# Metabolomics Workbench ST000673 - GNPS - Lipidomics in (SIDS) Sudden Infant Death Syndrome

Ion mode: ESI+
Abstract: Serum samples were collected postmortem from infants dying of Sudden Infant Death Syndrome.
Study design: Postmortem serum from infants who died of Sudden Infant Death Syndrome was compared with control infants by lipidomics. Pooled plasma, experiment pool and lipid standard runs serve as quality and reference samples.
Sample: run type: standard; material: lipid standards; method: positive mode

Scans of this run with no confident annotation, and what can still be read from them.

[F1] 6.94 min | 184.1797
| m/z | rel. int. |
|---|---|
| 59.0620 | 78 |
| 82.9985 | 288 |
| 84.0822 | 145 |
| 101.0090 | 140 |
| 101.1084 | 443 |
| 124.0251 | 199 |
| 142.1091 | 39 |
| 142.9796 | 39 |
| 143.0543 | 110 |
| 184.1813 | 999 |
Tentative composition C10H22N3+. This spectrum alone may not be enough to confirm it.

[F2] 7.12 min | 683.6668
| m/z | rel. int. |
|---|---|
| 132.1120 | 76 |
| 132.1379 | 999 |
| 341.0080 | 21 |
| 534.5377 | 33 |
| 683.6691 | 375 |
Tentative formulas, best first: C42H87N2O4+ (score 0.20, explains 68%). Small ions: 132.1379 C7H18NO+.

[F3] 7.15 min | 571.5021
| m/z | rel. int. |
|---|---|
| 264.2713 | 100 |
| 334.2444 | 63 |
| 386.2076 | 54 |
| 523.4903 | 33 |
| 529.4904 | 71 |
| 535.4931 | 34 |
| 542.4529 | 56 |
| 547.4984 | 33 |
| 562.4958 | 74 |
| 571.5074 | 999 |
Mass differences fit C2H2O to 529.4904.

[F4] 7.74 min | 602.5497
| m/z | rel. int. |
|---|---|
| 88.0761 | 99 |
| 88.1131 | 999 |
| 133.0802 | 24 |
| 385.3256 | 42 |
A weak lead: Cer 37:1;O2, C37H73NO3, [M+Na]+. Another ion of the same compound would help confirm this. Estimated probability 0.62.
Peak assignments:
88.0761: C4H10NO+
88.1131: C5H14N+

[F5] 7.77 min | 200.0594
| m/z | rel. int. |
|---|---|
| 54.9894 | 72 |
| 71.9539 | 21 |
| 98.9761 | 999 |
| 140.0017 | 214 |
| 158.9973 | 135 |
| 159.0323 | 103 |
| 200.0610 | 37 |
Probably not a sample metabolite as such: calcium adduct ion, CaC7H14NO3+. Estimated probability 0.58.

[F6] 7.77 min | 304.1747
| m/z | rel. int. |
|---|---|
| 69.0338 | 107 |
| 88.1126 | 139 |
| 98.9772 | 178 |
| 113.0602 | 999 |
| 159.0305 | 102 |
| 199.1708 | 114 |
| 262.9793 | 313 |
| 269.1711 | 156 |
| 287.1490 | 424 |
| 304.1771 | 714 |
[M+NH4]+ of C14H22O6; a weak lead is C=C(C)C(=O)OCCOCCOCCOC(=O)C(=C)C or something close to it. Estimated probability 0.52.
Peak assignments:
69.0338: C4H5O+
113.0602: C6H9O2+ (C8H17NO4 lost)
199.1708: C12H23O2+ (C2H3NO4 lost)
287.1490: C14H23O6+ (NH3 lost)
304.1771: C14H26NO6+ precursor
Ranked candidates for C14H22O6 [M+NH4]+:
C=C(C)C(=O)OCCOCCOCCOC(=O)C(=C)C: 40%
other: 60%

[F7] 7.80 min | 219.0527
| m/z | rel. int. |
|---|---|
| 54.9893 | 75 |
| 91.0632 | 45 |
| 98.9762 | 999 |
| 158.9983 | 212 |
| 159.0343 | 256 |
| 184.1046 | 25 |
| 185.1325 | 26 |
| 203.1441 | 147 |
Reads as metal adduct ion. Estimated probability 0.60.

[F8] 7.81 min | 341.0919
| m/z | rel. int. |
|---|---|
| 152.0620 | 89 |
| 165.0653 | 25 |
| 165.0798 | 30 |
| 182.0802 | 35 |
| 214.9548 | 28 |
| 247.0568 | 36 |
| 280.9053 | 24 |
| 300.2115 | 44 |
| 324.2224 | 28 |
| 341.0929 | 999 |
Ion C19H18O4P+, likely [M+H]+ of C19H17O4P; structure open.

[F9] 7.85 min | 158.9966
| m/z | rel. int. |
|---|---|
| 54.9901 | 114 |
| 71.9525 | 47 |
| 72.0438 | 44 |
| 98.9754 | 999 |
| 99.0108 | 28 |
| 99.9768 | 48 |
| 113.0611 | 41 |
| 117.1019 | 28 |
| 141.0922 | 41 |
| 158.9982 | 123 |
Reads as inorganic or metal-containing ion. Estimated probability 0.80.

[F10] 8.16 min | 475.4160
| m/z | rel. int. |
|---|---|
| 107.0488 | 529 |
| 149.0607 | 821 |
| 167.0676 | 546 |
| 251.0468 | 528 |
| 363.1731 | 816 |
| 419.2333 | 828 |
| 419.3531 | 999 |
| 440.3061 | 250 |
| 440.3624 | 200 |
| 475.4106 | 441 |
Mass differences fit C4H8 to 419.3531.

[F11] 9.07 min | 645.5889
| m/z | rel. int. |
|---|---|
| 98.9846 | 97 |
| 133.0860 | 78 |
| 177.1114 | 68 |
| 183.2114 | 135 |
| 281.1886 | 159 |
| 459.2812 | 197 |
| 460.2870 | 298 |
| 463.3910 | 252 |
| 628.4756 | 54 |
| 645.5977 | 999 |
Not annotated.

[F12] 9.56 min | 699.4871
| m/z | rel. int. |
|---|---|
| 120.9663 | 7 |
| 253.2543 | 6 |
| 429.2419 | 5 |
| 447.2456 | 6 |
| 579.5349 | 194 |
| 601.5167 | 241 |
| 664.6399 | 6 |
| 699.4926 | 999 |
Tentative formulas, best first: C39H73O6P2+ (score 0.24, explains 88%).

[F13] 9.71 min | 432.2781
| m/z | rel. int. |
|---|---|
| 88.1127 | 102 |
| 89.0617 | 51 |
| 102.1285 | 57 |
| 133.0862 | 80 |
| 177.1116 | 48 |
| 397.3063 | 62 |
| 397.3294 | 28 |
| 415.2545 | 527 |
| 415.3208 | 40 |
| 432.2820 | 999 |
Tentative formulas, best first: C22H42NO5S+ (score 0.38, explains 56%). Mass differences fit NH3 to 415.2545. Small ions: 102.1285 C6H16N+, 88.1127 C5H14N+.

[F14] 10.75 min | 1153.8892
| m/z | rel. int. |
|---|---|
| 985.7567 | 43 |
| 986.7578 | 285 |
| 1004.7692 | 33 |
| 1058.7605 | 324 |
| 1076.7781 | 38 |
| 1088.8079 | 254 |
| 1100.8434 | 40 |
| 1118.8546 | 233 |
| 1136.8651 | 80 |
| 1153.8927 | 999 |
Mass differences fit NH3 to 1136.8651, H2O + NH3 to 1118.8546.

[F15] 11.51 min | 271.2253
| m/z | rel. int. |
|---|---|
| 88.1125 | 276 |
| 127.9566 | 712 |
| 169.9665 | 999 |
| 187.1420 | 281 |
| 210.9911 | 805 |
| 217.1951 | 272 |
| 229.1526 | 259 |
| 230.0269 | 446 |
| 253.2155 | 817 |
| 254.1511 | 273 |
Mass differences fit H2O to 253.2155, 3 H2O to 217.1951.

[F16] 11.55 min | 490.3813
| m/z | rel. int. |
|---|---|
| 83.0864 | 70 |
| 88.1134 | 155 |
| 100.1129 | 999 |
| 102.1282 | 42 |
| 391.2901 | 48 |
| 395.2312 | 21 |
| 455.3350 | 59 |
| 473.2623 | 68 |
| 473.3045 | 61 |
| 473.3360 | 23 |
Small ions: 100.1129 C6H14N+, 83.0864 C6H11+.

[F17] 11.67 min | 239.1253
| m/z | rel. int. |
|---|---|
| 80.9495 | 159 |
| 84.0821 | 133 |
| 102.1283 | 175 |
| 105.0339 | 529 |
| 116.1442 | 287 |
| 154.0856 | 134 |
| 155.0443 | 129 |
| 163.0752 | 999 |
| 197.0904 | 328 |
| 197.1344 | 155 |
Unassigned.

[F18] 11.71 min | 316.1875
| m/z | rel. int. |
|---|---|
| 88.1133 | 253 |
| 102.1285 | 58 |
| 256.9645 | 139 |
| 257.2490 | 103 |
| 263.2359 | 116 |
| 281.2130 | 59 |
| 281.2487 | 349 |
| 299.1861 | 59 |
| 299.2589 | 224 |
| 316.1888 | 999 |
Small ions: 102.1285 C6H16N+, 88.1133 C5H14N+.

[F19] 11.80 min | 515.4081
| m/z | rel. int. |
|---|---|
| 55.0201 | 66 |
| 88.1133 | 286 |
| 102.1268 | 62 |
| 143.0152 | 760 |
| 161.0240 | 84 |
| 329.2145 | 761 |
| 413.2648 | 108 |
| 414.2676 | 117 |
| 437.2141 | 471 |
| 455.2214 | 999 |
Small ions: 102.1268 C6H16N+.

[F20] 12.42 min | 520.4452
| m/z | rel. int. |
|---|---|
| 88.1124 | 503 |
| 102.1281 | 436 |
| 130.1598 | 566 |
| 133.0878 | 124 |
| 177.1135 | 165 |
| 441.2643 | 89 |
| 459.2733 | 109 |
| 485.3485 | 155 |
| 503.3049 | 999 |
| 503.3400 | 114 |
Small ions: 130.1598 C8H20N+, 102.1281 C6H16N+, 88.1124 C5H14N+.

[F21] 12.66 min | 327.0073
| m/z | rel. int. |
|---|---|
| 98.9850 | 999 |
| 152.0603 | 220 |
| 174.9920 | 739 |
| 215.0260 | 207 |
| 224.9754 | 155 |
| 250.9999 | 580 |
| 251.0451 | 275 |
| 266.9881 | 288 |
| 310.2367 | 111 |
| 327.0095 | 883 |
Ion C9H19Cl3O4P+, likely [M+H]+ of C9H18Cl3O4P; structure open.

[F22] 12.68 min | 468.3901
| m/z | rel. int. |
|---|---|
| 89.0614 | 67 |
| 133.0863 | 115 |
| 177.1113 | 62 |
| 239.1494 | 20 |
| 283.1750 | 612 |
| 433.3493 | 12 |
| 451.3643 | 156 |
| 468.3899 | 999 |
[M+NH4]+ of C24H50O7; a weak lead is Hexaethylene glycol monododecyl ether, CCCCCCCCCCCCOCCOCCOCCOCCOCCOCCO or something close to it. Likely class: Organooxygen compounds. Estimated probability 0.51.
Peak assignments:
283.1750: C12H27O7+ (C12H27N lost)
451.3643: C24H51O7+ (NH3 lost)
468.3899: C24H54NO7+ precursor
Ranked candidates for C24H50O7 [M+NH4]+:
Hexaethylene glycol monododecyl ether, CCCCCCCCCCCCOCCOCCOCCOCCOCCOCCO: 27%
CCCCCCCCCCC(C)OCCOCCOCCOCCOCCOCCO (in silico): 4%
CCCCCCCC(CCCC)OCCOCCOCCOCCOCCOCCO: 3%
other: 66%

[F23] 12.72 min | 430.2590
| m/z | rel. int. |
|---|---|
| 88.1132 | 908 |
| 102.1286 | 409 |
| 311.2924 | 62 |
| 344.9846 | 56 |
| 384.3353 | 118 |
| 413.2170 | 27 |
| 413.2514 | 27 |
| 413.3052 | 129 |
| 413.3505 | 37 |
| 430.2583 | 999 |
Tentative formulas, best first: C25H36NO5+ (score 0.40, explains 49%). Small ions: 102.1286 C6H16N+, 88.1132 C5H14N+.

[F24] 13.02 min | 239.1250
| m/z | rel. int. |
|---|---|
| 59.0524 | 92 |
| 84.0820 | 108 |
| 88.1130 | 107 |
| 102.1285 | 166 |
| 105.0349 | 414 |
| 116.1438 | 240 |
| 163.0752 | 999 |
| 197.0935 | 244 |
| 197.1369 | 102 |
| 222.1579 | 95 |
No confident match or formula.

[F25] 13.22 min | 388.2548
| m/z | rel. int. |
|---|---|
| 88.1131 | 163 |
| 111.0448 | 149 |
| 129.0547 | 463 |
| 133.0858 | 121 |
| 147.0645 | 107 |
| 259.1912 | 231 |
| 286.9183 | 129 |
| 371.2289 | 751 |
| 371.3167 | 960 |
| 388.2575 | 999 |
Tentative composition C16H38NO9+. Estimated probability 0.73.
Peak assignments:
111.0448: C6H7O2+
129.0547: C6H9O3+
133.0858: C6H13O3+
147.0645: C6H11O4+
259.1912: C14H27O4+ (C2H11NO5 lost)
371.2289: C16H35O9+ (NH3 lost)
388.2575: C16H38NO9+ precursor

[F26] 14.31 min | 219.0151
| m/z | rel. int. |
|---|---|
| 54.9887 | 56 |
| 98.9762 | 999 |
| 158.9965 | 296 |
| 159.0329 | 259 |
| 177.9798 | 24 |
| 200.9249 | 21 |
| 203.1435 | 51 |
Probably not a sample metabolite as such: calcium adduct ion, CaC4H9N3O5+. Estimated probability 0.62.

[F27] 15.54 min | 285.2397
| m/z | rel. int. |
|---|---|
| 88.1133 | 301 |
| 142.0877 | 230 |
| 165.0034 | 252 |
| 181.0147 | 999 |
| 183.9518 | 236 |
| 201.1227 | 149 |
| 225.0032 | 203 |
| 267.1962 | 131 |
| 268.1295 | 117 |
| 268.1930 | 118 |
Unassigned.

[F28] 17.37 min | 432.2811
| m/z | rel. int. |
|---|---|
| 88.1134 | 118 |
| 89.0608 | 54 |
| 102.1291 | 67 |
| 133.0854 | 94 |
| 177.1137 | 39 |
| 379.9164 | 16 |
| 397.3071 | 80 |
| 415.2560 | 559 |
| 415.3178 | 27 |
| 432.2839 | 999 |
Likely Nonaethylene glycol, OCCOCCOCCOCCOCCOCCOCCOCCOCCO (C18H38O10, [M+NH4]+). Estimated probability 0.83.
Peak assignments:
89.0608: C4H9O2+
133.0854: C6H13O3+
415.2560: C18H39O10+ (NH3 lost)
432.2839: C18H42NO10+ precursor
Ranked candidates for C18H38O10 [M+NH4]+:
Nonaethylene glycol, OCCOCCOCCOCCOCCOCCOCCOCCOCCO: 83%
other: 17%

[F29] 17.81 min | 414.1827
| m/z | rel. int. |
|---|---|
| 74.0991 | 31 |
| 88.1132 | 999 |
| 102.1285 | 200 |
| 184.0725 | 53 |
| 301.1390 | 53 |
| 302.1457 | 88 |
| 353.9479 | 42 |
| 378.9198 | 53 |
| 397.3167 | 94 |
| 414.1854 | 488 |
Tentative formulas, best first: C22H28N3O3S+ (score 0.09, explains 69%). Small ions: 102.1285 C6H16N+, 88.1132 C5H14N+.
